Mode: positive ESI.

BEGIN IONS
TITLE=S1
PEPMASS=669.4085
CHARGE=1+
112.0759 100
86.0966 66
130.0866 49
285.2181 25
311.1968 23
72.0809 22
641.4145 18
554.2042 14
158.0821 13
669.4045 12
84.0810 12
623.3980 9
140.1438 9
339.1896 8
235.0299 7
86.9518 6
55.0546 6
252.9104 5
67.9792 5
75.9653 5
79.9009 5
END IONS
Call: Mass differences fit CO to 641.4145. Low-mass fragments fit 158.0821 C7H12NO3+, 140.1438 C9H18N+, 86.0966 C5H12N+, 84.0810 C5H10N+, 72.0809 C4H10N+, 55.0546 C4H7+. Possible markers: 86.0966 (leucine or isoleucine immonium). No formula scored well. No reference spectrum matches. Eluted at 7.1 min.

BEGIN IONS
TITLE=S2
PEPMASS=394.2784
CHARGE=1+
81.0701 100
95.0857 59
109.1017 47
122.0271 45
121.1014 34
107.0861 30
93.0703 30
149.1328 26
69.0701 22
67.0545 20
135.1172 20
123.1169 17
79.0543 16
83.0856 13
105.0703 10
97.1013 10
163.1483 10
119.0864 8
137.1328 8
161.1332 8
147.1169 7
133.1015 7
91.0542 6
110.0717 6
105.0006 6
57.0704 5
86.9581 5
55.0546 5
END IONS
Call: [M+H]+ of C23H39NO2S; best candidate, uncertain: S-geranylgeranyl-cysteine, CC(C)=CCCC(C)=CCCC(C)=CCCC(C)=CCSCC(N)C(=O)O. Likely class: Prenol lipids. (p = 0.58). Eluted at 7.2 min.
Possible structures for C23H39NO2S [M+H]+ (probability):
S-geranylgeranyl-cysteine, CC(C)=CCCC(C)=CCCC(C)=CCCC(C)=CCSCC(N)C(=O)O (0.58)
CC(C)=CCCC(C)=CCC(C=C(C)CCC=C(C)C)SCC(N)C(=O)O (0.06)
CC(C)=CCCC(C)=CCCC(C)=CCCC(C)=CCNC(CS)C(=O)O (0.05)
CC(C)=CCCC(C)=CCCC(C)=CCCC(C)=CCOC(=O)C(N)CS (0.03)
something else (0.28)
Peak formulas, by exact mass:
163.1483 C12H19+
161.1332 C12H17+
149.1328 C11H17+
147.1169 C11H15+
137.1328 C10H17+
135.1172 C10H15+
133.1015 C10H13+
123.1169 C9H15+
122.0271 C3H8NO2S+
121.1014 C9H13+
119.0864 C9H11+
109.1017 C8H13+
107.0861 C8H11+
105.0703 C8H9+
105.0006 C3H5O2S+
97.1013 C7H13+
95.0857 C7H11+
93.0703 C7H9+
91.0542 C7H7+
83.0856 C6H11+
81.0701 C6H9+
79.0543 C6H7+
69.0701 C5H9+
67.0545 C5H7+
57.0704 C4H9+
55.0546 C4H7+

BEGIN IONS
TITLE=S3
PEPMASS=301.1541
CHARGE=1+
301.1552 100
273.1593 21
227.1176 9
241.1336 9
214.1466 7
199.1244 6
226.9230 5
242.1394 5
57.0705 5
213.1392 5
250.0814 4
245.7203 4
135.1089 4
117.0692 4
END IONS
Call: Mass differences fit CO to 273.1593, C2H4O2 to 241.1336. Low-mass fragments fit 57.0705 C4H9+. Tentative formulas, best first: C17H21N2O3+, score 0.27. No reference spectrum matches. Eluted at 7.3 min.

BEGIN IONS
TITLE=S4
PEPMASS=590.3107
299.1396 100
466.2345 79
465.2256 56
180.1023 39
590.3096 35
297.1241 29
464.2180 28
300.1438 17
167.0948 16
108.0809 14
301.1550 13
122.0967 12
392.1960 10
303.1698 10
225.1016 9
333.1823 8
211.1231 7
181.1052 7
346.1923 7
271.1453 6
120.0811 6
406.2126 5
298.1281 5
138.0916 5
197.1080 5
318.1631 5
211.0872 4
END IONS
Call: Low-mass fragments fit 122.0967 C8H12N+, 120.0811 C8H10N+, 108.0809 C7H10N+. No formula scored well. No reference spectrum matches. Eluted at 7.3 min.

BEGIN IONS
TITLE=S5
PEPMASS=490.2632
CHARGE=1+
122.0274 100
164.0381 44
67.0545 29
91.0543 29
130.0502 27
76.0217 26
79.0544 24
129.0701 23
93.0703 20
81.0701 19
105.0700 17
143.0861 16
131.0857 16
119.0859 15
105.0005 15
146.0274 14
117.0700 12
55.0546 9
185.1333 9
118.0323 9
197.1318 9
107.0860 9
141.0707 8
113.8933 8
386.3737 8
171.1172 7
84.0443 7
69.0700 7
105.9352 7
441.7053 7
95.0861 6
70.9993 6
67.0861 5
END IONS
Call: Low-mass fragments fit 171.1172 C13H15+, 143.0861 C11H11+, 141.0707 C11H9+, 131.0857 C10H11+, 130.0502 C5H8NO3+, 129.0701 C10H9+, 119.0859 C9H11+, 117.0700 C9H9+, 107.0860 C8H11+, 105.0700 C8H9+, 95.0861 C7H11+, 93.0703 C7H9+, 91.0543 C7H7+, 84.0443 C4H6NO+, 81.0701 C6H9+, 79.0544 C6H7+, 69.0700 C5H9+, 67.0545 C5H7+, 55.0546 C4H7+. Possible markers: 91.0543 (benzyl or tropylium). Tentative formulas, best first: C27H40NO5S+, score 0.49. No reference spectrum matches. Eluted at 7.4 min.

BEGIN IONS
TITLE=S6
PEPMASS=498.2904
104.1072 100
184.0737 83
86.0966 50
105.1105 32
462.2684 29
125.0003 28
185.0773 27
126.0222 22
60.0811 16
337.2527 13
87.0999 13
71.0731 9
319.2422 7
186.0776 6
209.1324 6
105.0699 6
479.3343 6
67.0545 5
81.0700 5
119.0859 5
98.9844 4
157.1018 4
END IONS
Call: Mass differences fit 2 H2O to 462.2684. Low-mass fragments fit 105.0699 C8H9+, 104.1072 C5H14NO+, 86.0966 C5H12N+, 81.0700 C6H9+, 67.0545 C5H7+, 60.0811 C3H10N+. Possible markers: 104.1072 (choline). No formula scored well. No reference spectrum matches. Eluted at 7.5 min.

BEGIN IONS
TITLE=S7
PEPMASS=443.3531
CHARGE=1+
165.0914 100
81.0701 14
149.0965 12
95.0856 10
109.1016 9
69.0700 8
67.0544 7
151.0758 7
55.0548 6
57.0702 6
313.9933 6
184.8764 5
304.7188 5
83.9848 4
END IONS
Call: C29H47O3+; most likely C29H46O3 as [M+H]+. No structure assigned. (p = 0.71). Eluted at 7.5 min.
Possible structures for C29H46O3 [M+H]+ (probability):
CC(C)=CCCC(C)=CCCC(C)=CCCC(C)(O)CCc1c(C)c(O)c(C)c(C)c1O (0.20)
CCC(C)=CCCC(C)=CCCC(C)=CCC(C)(O)CCc1c(C)c(O)c(C)c(C)c1O (0.05)
something else (0.75)
Peak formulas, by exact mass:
165.0914 C10H13O2+
151.0758 C9H11O2+
149.0965 C10H13O+
109.1016 C8H13+
95.0856 C7H11+
81.0701 C6H9+
69.0700 C5H9+
67.0544 C5H7+
57.0702 C4H9+
55.0548 C4H7+

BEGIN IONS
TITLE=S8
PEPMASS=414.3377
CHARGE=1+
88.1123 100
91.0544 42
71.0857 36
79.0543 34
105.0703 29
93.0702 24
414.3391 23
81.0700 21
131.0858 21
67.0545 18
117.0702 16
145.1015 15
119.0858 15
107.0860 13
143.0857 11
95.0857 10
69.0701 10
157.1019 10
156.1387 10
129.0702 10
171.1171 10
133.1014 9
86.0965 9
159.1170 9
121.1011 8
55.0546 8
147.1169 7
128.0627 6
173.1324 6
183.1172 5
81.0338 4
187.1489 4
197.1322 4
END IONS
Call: C27H44NO2+; most likely C27H43NO2 as [M+H]+. No structure assigned. (p = 0.71). Eluted at 7.7 min.
Peak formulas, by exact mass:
414.3391 precursor
197.1322 C15H17+
187.1489 C14H19+
183.1172 C14H15+
173.1324 C13H17+
171.1171 C13H15+
159.1170 C12H15+
157.1019 C12H13+
156.1387 C9H18NO+
147.1169 C11H15+
145.1015 C11H13+
143.0857 C11H11+
133.1014 C10H13+
131.0858 C10H11+
129.0702 C10H9+
121.1011 C9H13+
119.0858 C9H11+
117.0702 C9H9+
107.0860 C8H11+
105.0703 C8H9+
95.0857 C7H11+
93.0702 C7H9+
91.0544 C7H7+
88.1123 C5H14N+
86.0965 C5H12N+
81.0700 C6H9+
81.0338 C5H5O+
79.0543 C6H7+
71.0857 C5H11+
69.0701 C5H9+
67.0545 C5H7+
55.0546 C4H7+

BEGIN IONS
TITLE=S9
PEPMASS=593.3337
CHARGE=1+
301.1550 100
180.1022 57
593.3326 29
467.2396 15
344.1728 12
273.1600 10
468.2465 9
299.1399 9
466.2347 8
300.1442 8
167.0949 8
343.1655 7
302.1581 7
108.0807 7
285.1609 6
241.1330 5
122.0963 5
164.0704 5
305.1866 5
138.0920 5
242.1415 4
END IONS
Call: C33H45N4O6+; most likely C33H44N4O6 as [M+H]+. No structure assigned. Likely class: Tetrapyrroles and derivatives. (p = 0.84). Eluted at 7.9 min.
Possible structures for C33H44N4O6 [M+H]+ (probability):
Urobilinogen, CCC1=C(C)C(Cc2[nH]c(Cc3[nH]c(CC4NC(=O)C(C)=C4CC)c(C)c3CCC(=O)O)c(CCC(=O)O)c2C)NC1=O (0.30)
something else (0.70)
Peak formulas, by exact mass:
593.3326 precursor
467.2396 C26H33N3O5+•
466.2347 C26H32N3O5+
344.1728 C19H24N2O4+•
343.1655 C19H23N2O4+
305.1866 C17H25N2O3+
301.1550 C17H21N2O3+
300.1442 C14H22NO6+
299.1399 C17H19N2O3+
285.1609 C17H21N2O2+
273.1600 C16H21N2O2+
241.1330 C15H17N2O+
180.1022 C10H14NO2+
164.0704 C9H10NO2+
138.0920 C8H12NO+
122.0963 C8H12N+
108.0807 C7H10N+

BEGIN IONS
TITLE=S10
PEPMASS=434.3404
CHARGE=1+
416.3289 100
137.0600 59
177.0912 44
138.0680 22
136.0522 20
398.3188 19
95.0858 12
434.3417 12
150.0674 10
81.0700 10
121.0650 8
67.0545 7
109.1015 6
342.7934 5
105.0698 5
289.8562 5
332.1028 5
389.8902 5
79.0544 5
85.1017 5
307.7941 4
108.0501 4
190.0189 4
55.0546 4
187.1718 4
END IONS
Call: Mass differences fit H2O to 416.3289, 2 H2O to 398.3188. Tentative formulas, best first: C25H44N3O3+, score 0.66. If right, neutral C25H43N3O3, [M+H]+. Assuming C25H44N3O3+: main product ions: 416.3289 C25H42N3O2+, 398.3188 C25H40N3O+, 177.0912 C11H13O2+, 150.0674 C7H8N3O+, 137.0600 C8H9O2+, 121.0650 C8H9O+, 109.1015 C8H13+, 105.0698 C8H9+, 95.0858 C7H11+, 85.1017 C6H13+, 81.0700 C6H9+, 79.0544 C6H7+, 67.0545 C5H7+, 55.0546 C4H7+. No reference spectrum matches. Eluted at 8.0 min.

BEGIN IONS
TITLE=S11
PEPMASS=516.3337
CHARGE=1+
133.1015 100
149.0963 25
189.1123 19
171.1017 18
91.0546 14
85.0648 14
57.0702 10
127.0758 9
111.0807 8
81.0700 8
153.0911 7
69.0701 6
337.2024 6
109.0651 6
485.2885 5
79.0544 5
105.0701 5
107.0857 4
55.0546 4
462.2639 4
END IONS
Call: C30H46NO6+; most likely C30H42O6 as [M+NH4]+. No structure assigned. (p = 0.74). Eluted at 8.1 min.
Peak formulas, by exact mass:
485.2885 C29H41O6+
337.2024 C19H29O5+
189.1123 C9H17O4+
171.1017 C9H15O3+
153.0911 C9H13O2+
149.0963 C10H13O+
133.1015 C10H13+
127.0758 C7H11O2+
111.0807 C7H11O+
109.0651 C7H9O+
107.0857 C8H11+
105.0701 C8H9+
91.0546 C7H7+
85.0648 C5H9O+
81.0700 C6H9+
79.0544 C6H7+
69.0701 C5H9+
57.0702 C4H9+
55.0546 C4H7+

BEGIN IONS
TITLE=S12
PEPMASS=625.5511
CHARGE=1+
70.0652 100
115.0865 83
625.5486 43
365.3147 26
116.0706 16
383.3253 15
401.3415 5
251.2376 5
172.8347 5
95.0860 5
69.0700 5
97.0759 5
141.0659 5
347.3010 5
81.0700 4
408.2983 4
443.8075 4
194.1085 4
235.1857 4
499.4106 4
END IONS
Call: C37H73N2O5+; most likely C37H72N2O5 as [M+H]+. No structure assigned. Likely class: Carboxylic acids and derivatives. This scan alone may not settle the call. (p = 0.88). Eluted at 8.4 min.
Possible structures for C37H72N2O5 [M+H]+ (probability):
Ornithine-containing lipid, CC(C)CCCCCCCCCCCC(=O)OC(CCCCCCCCCCCC(C)C)CC(=O)NC(CCCN)C(=O)O (0.10)
5-amino-2-(9-decanoyloxydocosanoylamino)pentanoic acid, CCCCCCCCCCCCCC(CCCCCCCC(=O)NC(CCCN)C(=O)O)OC(=O)CCCCCCCCC (0.03)
CCCCCCCCCCCCCCCC(=O)OC(CCCCCCCC)CCCCCCC(=O)NC(CCCN)C(=O)O (0.03)
something else (0.84)
Peak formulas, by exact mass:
625.5486 precursor
499.4106 C28H55N2O5+
383.3253 C22H43N2O3+
365.3147 C22H41N2O2+
251.2376 C17H31O+
141.0659 C6H9N2O2+
116.0706 C5H10NO2+
115.0865 C5H11N2O+
97.0759 C5H9N2+
95.0860 C7H11+
81.0700 C6H9+
70.0652 C4H8N+
69.0700 C5H9+

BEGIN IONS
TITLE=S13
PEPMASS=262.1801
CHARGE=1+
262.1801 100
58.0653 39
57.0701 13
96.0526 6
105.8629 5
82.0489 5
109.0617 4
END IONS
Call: Tentative composition C16H24NO2+. (p = 0.74). Eluted at 8.8 min.
Possible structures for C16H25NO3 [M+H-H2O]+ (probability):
Axomadol, COc1cccc(C2(O)CC(O)CCC2CN(C)C)c1 (0.29)
something else (0.71)
Peak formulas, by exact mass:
262.1801 precursor
58.0653 C3H8N+
57.0701 C4H9+

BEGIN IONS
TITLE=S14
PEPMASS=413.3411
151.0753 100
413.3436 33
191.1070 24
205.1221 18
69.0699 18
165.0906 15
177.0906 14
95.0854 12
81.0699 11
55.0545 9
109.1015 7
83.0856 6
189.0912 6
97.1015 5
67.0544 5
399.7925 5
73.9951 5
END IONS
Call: [M+H]+ of C28H44O2; a weak lead is CC(C)=CCCC(C)CCCC(C)=CCCC1(C)CCc2cc(O)c(C)c(C)c2O1 or something close to it. Likely class: Prenol lipids. (p = 0.52). Eluted at 8.9 min.
Possible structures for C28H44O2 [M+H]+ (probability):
CC(C)=CCCC(C)CCCC(C)=CCCC1(C)CCc2cc(O)c(C)c(C)c2O1 (0.37)
CC(=CCCC1(C)CCc2c(C)c(O)cc(C)c2O1)CCC=C(C)CCCC(C)C (0.20)
C=CC(C(C)CCC=C(C)CCCC(C)C)C1(C)CCc2c(C)c(O)cc(C)c2O1 (0.03)
something else (0.40)
Peak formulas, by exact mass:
413.3436 precursor
205.1221 C13H17O2+
191.1070 C12H15O2+
189.0912 C12H13O2+
177.0906 C11H13O2+
165.0906 C10H13O2+
151.0753 C9H11O2+
109.1015 C8H13+
97.1015 C7H13+
95.0854 C7H11+
83.0856 C6H11+
81.0699 C6H9+
69.0699 C5H9+
67.0544 C5H7+
55.0545 C4H7+

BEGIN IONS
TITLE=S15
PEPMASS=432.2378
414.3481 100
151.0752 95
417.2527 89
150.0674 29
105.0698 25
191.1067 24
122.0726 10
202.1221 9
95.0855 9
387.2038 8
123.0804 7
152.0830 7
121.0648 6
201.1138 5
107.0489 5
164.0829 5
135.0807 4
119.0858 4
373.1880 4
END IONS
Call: Tentative composition C24H34NO6+. This scan alone may not settle the call. Eluted at 9.0 min.

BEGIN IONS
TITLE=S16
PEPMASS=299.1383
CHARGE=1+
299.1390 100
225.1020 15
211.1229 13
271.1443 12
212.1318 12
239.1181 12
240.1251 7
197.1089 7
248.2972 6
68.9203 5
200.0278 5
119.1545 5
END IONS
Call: C17H19N2O3+; most likely C17H18N2O3 as [M+H]+. No structure assigned. (p = 0.72). Eluted at 9.0 min.
Peak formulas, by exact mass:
299.1390 precursor
271.1443 C16H19N2O2+
240.1251 C15H16N2O+•
239.1181 C15H15N2O+
225.1020 C14H13N2O+
212.1318 C14H16N2+•
211.1229 C14H15N2+
197.1089 C13H13N2+

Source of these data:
Organism: Mus musculus
MS platform: Q Exactive
Study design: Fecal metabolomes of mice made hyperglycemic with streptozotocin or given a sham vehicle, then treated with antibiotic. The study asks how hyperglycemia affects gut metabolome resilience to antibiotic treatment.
Method: Q Exactive
Strain: C57BL/6J
Material: feces
Dataset: Hyperglycemic Gut Antibiotic Resilience
Keywords: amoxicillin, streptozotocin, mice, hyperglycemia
